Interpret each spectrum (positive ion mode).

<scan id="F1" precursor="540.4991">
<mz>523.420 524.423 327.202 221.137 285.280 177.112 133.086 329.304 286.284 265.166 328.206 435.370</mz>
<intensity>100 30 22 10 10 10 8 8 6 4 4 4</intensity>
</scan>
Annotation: Best ion formula, uncertain: C33H66NO4+. Much of the strong signal is not assigned to this ion. Elutes at 7.3 min.

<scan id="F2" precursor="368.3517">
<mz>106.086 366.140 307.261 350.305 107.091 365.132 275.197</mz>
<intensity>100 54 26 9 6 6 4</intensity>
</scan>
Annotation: Best ion formula, uncertain: C23H46NO2+. Another ion of the same compound would help confirm this. Elutes at 6.4 min.

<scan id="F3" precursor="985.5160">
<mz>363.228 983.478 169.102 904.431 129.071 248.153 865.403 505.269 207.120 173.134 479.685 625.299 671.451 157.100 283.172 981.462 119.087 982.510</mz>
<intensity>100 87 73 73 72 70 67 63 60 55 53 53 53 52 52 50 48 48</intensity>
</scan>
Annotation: Best ion formula, uncertain: C51H78NaO17+. Another ion of the same compound would help confirm this. Elutes at 5.9 min.

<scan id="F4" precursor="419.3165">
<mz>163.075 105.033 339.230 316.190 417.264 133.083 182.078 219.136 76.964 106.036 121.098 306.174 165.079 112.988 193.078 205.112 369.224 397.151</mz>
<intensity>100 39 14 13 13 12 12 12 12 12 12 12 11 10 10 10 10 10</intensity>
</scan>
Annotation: Best ion formula, uncertain: C26H43O4+. Elutes at 6.5 min.

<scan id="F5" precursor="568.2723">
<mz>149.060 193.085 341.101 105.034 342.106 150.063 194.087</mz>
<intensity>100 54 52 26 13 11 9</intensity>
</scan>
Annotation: Best ion formula, uncertain: C28H42NO11+. Elutes at 6.0 min.

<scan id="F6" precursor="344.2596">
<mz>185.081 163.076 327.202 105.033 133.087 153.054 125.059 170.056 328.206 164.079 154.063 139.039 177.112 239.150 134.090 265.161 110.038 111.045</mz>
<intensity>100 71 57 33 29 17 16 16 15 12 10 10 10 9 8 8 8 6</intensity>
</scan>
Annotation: Best ion formula, uncertain: C22H34NO2+. This scan alone may not settle the call. Elutes at 2.2 min.

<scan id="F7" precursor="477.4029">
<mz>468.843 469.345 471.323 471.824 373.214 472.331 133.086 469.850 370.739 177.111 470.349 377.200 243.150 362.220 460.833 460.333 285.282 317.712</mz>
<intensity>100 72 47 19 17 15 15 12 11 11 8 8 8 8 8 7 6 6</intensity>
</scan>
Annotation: Best ion formula, uncertain: C27H54N2NaO3+. Another ion of the same compound would help confirm this. Much of the strong signal is not assigned to this ion. Elutes at 7.1 min.

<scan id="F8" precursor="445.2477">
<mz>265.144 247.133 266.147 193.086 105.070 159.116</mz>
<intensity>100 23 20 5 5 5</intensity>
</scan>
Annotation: Best ion formula, uncertain: C22H37O9+. Elutes at 2.4 min.

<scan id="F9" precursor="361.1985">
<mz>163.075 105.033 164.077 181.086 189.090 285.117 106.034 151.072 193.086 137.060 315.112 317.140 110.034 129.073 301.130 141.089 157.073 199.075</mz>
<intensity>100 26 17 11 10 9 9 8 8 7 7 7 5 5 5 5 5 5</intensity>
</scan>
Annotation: Best ion formula, uncertain: C21H29O5+. This scan alone may not settle the call. Elutes at 2.8 min.

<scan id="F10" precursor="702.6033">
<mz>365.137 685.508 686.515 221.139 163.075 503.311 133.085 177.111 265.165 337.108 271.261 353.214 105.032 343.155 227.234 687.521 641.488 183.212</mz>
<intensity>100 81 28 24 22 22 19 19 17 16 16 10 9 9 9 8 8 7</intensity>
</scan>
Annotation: Best ion formula, uncertain: C44H80NO5+. Elutes at 6.6 min.

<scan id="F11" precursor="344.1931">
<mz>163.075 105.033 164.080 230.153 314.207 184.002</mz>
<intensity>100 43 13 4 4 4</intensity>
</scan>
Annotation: Best ion formula, uncertain: C21H27O4+. The selected precursor is its M+1 isotope peak. Elutes at 1.5 min.

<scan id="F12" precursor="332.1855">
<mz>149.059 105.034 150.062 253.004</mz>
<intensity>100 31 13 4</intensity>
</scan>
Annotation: Best ion formula, uncertain: C19H26NO4+. This scan alone may not settle the call. Elutes at 1.6 min.

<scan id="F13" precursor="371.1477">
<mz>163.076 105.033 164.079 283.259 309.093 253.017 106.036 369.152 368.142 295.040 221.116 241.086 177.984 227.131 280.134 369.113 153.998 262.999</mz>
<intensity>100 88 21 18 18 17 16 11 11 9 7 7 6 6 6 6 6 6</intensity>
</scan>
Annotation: Best ion formula, uncertain: C21H23O6+. This scan alone may not settle the call. Elutes at 6.1 min.

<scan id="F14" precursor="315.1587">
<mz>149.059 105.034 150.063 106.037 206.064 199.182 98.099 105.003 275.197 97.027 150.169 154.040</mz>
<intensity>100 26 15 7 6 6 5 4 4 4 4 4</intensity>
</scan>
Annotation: Best ion formula, uncertain: C19H23O4+. Another ion of the same compound would help confirm this. Elutes at 1.7 min.

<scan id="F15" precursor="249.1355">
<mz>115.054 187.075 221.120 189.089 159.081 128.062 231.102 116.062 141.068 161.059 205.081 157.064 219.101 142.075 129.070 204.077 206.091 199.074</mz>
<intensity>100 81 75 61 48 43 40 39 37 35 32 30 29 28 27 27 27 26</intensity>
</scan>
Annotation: Best ion formula, uncertain: C11H21O6+. This scan alone may not settle the call. Elutes at 2.6 min.

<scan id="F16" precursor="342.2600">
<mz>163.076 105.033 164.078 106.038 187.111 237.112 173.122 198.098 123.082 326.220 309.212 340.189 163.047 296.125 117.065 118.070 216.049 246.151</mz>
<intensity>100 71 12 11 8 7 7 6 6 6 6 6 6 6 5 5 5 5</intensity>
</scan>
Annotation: Best ion formula, uncertain: C19H36NO4+. This scan alone may not settle the call. Elutes at 4.4 min.

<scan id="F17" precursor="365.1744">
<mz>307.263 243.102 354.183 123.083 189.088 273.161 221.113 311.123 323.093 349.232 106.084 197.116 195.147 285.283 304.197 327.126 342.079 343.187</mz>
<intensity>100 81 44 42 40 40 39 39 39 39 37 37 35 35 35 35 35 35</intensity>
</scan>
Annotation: Best ion formula, uncertain: C21H26NaO4+. Another ion of the same compound would help confirm this. Elutes at 5.7 min.

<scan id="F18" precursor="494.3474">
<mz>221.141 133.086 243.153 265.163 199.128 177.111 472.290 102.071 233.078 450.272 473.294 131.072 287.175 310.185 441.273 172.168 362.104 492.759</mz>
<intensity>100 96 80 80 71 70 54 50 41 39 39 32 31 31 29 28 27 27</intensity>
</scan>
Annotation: Best ion formula, uncertain: C28H48NO6+. Elutes at 3.4 min.

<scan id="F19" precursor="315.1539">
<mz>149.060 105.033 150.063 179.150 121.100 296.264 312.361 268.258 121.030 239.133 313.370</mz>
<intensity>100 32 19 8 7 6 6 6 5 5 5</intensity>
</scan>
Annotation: Best ion formula, uncertain: C17H24NaO4+. Elutes at 7.0 min.
Chance of each structure for C17H24O4 [M+Na]+: 2-octanoyloxyethyl benzoate, CCCCCCCC(=O)OCCOC(=O)c1ccccc1 19%; 2-(2-ethylhexanoyloxy)ethyl benzoate, CCCCC(CC)C(=O)OCCOC(=O)c1ccccc1 5%; not listed 76%

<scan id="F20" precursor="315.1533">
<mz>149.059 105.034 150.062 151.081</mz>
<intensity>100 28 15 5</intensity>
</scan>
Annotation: Best ion formula, uncertain: C17H24NaO4+. Elutes at 5.3 min.
Chance of each structure for C17H24O4 [M+Na]+: 2-octanoyloxyethyl benzoate, CCCCCCCC(=O)OCCOC(=O)c1ccccc1 19%; 2-(2-ethylhexanoyloxy)ethyl benzoate, CCCCC(CC)C(=O)OCCOC(=O)c1ccccc1 5%; not listed 76%

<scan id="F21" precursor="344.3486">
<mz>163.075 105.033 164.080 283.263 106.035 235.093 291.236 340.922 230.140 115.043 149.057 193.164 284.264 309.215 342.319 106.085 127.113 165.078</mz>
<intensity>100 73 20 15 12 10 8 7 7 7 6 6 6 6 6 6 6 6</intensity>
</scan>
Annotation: Best ion formula, uncertain: C21H46NO2+. This scan alone may not settle the call. Elutes at 5.9 min.

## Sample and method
Organism: Homo sapiens
MS platform: maXis
Sample: material: skin swab
Title: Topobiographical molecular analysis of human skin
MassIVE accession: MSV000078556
